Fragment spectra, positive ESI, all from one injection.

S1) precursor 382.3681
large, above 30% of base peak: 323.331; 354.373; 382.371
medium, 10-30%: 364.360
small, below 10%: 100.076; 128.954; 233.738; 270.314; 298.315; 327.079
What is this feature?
Precursor loses CO to 354.373. Tentative formulas, best first: C24H48NO2+, score 0.93. The first would be C24H47NO2 as [M+H]+. Under C24H48NO2+: main product ions: 354.373 C23H48NO+, 323.331 C22H43O+. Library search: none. Elutes at 38.3 min.

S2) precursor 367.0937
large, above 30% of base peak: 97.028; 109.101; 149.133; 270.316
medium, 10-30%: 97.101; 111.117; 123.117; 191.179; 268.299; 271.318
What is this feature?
Low-mass fragments fit 149.133 C11H17+, 123.117 C9H15+, 111.117 C8H15+, 109.101 C8H13+, 97.101 C7H13+. No formula scored well. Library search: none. Elutes at 37.6 min.

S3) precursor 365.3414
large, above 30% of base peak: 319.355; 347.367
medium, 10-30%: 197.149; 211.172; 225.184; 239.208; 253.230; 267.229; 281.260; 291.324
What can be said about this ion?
The ion is C24H45O2+. A better scan would help confirm this. Much of the strong signal is not assigned to this ion. Elutes at 37.5 min.

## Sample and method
Organism or sample type: Homo sapiens
Instrument: LTQ Orbitrap Velos
Method: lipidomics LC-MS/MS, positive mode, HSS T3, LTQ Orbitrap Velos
Time: 24 h
Treatment: mock infection (no virus)
Material: primary lung fibroblasts
Title: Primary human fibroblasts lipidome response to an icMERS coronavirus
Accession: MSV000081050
